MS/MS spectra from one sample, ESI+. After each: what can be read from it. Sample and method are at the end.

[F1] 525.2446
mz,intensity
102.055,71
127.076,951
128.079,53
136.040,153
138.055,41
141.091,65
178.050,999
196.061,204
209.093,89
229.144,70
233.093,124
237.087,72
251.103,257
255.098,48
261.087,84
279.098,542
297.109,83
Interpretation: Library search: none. Tentative formulas, best first: C25H37N2O10+ 0.61. Under C25H37N2O10+: fragment formulas: 297.109 C13H17N2O6+, 279.098 C13H15N2O5+, 261.087 C13H13N2O4+, 255.098 C11H15N2O5+, 251.103 C12H15N2O4+, 237.087 C11H13N2O4+, 233.093 C12H13N2O3+, 229.144 C12H21O4+, 209.093 C10H13N2O3+, 196.061 C9H10NO4+, 178.050 C9H8NO3+, 141.091 C8H13O2+, 138.055 C7H8NO2+, 136.040 C7H6NO2+, 127.076 C7H11O2+, 102.055 C4H8NO2+. Retention time: 5.8 min.

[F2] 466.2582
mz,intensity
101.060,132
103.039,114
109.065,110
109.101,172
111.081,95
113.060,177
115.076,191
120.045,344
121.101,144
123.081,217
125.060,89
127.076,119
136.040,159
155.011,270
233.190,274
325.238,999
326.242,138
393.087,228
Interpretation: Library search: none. No confident formula. Neutral losses: C2H8NO4P to 325.238. Low-mass fragments fit 127.076 C7H11O2+, 125.060 C7H9O2+, 123.081 C8H11O+, 121.101 C9H13+, 115.076 C6H11O2+, 113.060 C6H9O2+, 111.081 C7H11O+, 109.101 C8H13+, 109.065 C7H9O+, 103.039 C4H7O3+, 101.060 C5H9O2+. Retention time: 5.9 min.

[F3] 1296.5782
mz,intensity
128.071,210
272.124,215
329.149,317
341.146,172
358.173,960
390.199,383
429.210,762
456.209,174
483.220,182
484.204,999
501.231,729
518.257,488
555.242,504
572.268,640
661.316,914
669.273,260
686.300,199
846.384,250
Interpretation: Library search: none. No confident formula. Low-mass fragments fit 128.071 C6H10NO2+. Retention time: 6.0 min.

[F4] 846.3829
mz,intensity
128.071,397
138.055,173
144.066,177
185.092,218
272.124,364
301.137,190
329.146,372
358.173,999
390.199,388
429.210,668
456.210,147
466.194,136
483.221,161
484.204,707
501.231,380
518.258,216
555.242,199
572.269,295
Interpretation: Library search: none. No confident formula. Low-mass fragments fit 144.066 C6H10NO3+, 138.055 C7H8NO2+, 128.071 C6H10NO2+. Retention time: 6.1 min.

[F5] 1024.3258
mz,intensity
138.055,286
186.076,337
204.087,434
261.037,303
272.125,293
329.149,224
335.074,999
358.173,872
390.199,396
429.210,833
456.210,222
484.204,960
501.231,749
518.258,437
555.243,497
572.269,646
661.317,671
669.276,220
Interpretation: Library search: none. No confident formula. Low-mass fragments fit 138.055 C7H8NO2+. Retention time: 6.2 min.

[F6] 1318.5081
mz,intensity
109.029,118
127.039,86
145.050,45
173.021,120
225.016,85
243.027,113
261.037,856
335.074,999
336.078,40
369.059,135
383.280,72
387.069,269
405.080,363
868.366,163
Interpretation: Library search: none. No confident formula. Low-mass fragments fit 127.039 C6H7O3+, 109.029 C6H5O2+. Retention time: 6.5 min.

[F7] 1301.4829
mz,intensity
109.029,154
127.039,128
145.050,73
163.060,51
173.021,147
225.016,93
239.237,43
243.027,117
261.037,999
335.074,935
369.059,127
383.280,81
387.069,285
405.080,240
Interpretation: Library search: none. No confident formula. Low-mass fragments fit 163.060 C6H11O5+, 145.050 C6H9O4+, 127.039 C6H7O3+, 109.029 C6H5O2+. Retention time: 6.6 min.

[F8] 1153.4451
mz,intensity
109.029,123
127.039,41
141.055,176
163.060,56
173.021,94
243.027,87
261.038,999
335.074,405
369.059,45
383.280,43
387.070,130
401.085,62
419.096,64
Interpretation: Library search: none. No confident formula. Low-mass fragments fit 163.060 C6H11O5+, 141.055 C7H9O3+, 109.029 C6H5O2+. Retention time: 6.6 min.

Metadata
Source: Streptomyces sp.
Instrument: Q Exactive
Sample metadata: time: 14 days; extract: methanol; material: culture extract; medium: ISP-2 agar; method: C18 reversed phase, positive mode DDA, Q Exactive
Title: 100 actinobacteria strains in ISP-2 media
